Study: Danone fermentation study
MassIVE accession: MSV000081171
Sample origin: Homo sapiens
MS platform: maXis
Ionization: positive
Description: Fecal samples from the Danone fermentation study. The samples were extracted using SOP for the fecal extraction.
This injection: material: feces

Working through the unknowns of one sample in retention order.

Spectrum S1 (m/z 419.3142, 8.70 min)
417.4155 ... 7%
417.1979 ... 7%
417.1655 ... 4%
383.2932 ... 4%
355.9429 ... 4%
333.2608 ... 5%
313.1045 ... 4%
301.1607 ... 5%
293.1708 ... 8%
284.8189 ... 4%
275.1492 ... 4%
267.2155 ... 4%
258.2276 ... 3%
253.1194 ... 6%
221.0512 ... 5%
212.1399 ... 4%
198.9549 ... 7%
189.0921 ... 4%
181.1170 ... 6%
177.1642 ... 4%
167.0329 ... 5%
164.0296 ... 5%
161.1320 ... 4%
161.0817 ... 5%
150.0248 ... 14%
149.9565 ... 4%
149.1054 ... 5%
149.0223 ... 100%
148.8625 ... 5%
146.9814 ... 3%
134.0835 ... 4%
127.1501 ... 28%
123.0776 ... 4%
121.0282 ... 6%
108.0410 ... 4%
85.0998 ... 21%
C26H43O4+; most likely C26H42O4 as [M+H]+. No structure assigned. Likely class: Benzene and substituted derivatives. Estimated probability 0.90.
Peaks: 85.0998 C6H13+; 121.0282 C7H5O2+; 149.0223 C8H5O3+; 167.0329 C8H7O4+
Ranked candidates for C26H42O4 [M+H]+: Diisononyl phthalate, CC(C)CCCCCCOC(=O)c1ccccc1C(=O)OCCCCCCC(C)C (0.07); Dinonyl phthalate, CCCCCCCCCOC(=O)c1ccccc1C(=O)OCCCCCCCCC (0.05); Octyl decyl phthalate, CCCCCCCCCCOC(=O)c1ccccc1C(=O)OCCCCCCCC (0.05); other (0.83)

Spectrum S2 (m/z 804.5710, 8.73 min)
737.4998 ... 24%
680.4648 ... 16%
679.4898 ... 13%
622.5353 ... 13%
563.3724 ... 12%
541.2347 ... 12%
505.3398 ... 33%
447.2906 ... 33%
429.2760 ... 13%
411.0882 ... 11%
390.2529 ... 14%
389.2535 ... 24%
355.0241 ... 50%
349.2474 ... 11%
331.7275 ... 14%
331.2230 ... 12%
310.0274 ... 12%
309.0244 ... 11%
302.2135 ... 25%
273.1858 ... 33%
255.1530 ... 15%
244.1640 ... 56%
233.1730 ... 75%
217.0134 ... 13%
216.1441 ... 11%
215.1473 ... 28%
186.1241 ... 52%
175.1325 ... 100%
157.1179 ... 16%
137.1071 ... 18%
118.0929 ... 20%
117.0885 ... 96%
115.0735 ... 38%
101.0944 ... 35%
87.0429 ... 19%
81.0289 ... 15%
By mass alone: 137.1071 C8H13N2+, 87.0429 C4H7O2+.

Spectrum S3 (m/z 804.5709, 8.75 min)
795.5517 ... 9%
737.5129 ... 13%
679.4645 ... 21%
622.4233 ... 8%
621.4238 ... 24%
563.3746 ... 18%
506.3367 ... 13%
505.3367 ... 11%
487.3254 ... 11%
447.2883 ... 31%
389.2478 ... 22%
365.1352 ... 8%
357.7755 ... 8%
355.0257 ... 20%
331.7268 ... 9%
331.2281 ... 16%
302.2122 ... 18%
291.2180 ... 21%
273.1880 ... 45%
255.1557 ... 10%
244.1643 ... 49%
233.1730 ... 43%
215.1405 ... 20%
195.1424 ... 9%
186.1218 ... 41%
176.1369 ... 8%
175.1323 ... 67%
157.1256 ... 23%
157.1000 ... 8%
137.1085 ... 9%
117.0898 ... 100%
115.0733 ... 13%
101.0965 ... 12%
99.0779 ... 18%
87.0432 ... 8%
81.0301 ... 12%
By mass alone: 157.1000 C12H13+, 87.0432 C4H7O2+.

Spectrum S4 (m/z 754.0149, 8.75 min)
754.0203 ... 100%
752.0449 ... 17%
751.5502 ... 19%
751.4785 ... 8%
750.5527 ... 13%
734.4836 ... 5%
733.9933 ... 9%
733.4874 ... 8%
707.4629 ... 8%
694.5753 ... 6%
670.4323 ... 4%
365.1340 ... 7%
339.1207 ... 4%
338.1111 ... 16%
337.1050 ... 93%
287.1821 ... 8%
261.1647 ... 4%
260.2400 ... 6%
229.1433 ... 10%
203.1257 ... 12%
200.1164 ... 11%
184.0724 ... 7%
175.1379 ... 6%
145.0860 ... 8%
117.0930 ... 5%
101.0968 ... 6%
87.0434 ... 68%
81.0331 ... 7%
By mass alone: 87.0434 C4H7O2+, 81.0331 C5H5O+.

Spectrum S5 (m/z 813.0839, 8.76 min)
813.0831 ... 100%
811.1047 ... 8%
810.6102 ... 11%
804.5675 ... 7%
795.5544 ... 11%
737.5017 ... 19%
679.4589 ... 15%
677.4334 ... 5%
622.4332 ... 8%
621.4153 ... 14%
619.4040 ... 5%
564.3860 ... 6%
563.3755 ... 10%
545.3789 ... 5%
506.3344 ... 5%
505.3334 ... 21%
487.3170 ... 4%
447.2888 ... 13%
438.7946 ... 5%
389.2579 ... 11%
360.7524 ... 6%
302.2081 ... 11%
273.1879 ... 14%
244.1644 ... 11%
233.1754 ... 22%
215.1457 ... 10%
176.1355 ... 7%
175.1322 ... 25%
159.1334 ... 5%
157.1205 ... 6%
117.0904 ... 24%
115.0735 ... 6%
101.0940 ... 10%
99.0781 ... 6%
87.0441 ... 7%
By mass alone: 117.0904 C6H13O2+, 87.0441 C4H7O2+.

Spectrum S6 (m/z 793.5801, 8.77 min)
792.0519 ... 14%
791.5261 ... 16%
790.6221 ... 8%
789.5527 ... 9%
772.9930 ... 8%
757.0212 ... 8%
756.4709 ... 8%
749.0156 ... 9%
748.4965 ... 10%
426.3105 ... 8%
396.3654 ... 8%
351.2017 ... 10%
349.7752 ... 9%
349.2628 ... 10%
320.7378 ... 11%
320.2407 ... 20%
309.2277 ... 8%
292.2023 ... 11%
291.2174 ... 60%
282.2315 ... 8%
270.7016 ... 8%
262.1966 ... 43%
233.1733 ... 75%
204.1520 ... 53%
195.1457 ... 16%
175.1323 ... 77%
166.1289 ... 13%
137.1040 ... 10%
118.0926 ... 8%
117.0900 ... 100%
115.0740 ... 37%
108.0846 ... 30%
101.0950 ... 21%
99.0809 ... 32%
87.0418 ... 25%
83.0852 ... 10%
By mass alone: 83.0852 C6H11+.

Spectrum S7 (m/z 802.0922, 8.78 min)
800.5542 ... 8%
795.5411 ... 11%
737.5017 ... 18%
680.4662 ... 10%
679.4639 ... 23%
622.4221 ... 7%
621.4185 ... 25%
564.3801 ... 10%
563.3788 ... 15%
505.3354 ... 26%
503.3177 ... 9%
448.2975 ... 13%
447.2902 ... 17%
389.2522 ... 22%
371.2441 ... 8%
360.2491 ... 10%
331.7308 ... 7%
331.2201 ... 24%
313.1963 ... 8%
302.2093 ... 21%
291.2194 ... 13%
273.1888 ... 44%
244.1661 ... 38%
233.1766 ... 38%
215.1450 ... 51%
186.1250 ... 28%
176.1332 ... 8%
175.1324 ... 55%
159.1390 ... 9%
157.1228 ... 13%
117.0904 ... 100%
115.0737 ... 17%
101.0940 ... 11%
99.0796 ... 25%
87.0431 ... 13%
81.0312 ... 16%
By mass alone: 117.0904 C6H13O2+, 87.0431 C4H7O2+.

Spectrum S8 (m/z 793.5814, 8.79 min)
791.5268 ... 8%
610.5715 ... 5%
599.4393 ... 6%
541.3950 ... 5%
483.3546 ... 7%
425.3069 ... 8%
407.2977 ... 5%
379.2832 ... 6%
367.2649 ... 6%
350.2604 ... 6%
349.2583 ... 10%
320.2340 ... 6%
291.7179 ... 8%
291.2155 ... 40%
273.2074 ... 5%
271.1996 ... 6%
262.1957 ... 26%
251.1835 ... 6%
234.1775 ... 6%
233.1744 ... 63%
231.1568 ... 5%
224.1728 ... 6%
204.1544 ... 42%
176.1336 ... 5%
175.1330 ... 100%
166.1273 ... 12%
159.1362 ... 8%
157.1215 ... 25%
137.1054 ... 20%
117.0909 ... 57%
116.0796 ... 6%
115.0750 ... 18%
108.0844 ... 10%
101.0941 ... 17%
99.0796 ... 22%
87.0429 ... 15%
By mass alone: 157.1215 C9H17O2+, 117.0909 C6H13O2+, 115.0750 C6H11O2+, 87.0429 C4H7O2+.

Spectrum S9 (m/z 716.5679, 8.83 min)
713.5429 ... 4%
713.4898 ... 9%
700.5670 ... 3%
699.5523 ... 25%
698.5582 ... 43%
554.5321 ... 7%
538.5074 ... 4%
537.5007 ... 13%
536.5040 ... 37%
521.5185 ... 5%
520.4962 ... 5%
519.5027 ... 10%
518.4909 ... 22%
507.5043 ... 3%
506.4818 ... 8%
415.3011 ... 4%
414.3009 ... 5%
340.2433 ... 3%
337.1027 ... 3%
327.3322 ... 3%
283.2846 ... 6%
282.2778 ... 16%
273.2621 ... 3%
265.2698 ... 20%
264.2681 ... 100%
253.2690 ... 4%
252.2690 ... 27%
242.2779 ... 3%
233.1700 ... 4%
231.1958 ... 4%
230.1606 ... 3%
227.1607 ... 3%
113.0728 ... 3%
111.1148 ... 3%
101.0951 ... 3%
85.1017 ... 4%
The ion is C40H78NO9+. This scan alone may not settle the call.

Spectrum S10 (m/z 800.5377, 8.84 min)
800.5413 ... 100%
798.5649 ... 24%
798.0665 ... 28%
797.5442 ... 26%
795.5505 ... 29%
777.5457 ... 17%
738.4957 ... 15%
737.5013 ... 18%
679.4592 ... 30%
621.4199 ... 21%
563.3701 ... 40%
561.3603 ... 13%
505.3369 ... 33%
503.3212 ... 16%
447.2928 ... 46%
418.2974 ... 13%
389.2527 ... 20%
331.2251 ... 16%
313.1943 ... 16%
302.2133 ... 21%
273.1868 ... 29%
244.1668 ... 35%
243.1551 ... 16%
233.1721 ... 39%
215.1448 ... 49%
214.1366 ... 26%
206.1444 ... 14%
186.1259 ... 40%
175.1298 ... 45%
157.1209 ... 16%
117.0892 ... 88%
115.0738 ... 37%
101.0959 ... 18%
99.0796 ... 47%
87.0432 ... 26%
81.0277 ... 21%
By mass alone: 101.0959 C6H13O+, 87.0432 C4H7O2+.

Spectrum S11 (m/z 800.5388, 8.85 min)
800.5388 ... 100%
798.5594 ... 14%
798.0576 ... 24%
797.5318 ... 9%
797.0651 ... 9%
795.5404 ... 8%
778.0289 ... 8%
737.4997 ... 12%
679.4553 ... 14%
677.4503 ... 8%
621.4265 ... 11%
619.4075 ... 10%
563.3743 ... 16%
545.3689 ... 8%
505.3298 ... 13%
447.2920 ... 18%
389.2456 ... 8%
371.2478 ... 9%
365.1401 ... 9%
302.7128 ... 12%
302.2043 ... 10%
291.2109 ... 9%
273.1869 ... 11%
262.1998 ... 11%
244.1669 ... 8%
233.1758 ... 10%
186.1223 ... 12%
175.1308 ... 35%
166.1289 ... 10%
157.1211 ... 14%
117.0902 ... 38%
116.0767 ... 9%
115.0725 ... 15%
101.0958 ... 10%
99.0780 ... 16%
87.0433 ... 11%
Best ion formula, uncertain: C43H79NO10P+. This scan alone may not settle the call.

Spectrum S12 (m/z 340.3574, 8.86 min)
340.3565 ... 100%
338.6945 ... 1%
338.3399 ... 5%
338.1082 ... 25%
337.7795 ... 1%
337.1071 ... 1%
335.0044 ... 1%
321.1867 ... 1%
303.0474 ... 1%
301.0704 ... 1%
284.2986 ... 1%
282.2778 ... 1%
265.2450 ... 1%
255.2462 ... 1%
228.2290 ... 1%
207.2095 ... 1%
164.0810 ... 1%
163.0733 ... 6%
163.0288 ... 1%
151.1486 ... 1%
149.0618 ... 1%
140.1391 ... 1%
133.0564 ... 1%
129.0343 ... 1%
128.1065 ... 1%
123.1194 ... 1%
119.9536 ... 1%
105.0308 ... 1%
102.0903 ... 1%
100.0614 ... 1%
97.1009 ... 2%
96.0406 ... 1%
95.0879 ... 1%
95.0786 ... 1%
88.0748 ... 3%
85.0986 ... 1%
Best ion formula, uncertain: C22H46NO+.

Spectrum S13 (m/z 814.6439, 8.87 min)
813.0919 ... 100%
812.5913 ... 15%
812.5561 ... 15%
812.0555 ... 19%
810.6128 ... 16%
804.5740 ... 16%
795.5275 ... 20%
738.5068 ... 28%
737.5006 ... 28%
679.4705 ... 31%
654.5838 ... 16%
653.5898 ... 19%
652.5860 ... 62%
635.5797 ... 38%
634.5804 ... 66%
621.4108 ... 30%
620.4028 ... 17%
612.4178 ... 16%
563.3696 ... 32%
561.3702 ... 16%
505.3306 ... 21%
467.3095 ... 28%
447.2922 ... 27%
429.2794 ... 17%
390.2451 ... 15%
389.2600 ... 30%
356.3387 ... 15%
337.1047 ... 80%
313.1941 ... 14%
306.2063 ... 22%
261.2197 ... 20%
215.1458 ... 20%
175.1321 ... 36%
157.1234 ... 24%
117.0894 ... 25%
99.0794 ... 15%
Best ion formula, uncertain: C46H88NO10+. This scan alone may not settle the call.

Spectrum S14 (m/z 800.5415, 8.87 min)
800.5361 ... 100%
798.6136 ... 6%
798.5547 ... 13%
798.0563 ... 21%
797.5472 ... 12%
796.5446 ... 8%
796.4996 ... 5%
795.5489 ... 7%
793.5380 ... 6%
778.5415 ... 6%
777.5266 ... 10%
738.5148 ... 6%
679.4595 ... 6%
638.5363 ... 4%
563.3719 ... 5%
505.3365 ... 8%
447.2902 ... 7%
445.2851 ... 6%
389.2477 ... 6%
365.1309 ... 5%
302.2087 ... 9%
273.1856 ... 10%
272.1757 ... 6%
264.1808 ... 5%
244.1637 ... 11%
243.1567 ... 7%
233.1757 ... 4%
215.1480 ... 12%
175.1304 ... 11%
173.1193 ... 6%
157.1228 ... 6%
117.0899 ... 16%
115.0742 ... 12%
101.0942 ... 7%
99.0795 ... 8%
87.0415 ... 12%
Best ion formula, uncertain: C43H79NO10P+. This scan alone may not settle the call.

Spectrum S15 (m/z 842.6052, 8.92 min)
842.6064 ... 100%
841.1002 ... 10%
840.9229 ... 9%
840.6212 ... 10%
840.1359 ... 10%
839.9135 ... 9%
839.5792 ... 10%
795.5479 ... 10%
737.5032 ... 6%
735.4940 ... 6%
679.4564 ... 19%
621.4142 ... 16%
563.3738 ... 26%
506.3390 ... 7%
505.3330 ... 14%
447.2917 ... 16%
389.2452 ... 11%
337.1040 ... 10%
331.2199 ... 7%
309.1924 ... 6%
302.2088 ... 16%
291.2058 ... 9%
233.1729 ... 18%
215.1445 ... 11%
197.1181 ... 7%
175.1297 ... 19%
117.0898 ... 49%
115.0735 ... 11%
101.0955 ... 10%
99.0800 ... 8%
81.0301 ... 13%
By mass alone: 101.0955 C6H13O+, 99.0800 C6H11O+.

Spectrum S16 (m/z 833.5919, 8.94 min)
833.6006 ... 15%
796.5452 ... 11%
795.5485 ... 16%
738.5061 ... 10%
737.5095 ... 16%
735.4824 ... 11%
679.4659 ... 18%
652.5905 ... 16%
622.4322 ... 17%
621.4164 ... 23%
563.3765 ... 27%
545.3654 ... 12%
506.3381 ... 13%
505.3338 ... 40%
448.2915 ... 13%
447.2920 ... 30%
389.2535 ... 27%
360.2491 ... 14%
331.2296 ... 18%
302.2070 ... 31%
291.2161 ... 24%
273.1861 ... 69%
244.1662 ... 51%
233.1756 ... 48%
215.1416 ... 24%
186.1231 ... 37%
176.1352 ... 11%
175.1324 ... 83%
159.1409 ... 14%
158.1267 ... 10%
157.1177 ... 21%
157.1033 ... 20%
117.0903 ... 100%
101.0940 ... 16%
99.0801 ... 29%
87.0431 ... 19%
By mass alone: 117.0903 C6H13O2+, 99.0801 C6H11O+, 87.0431 C4H7O2+.
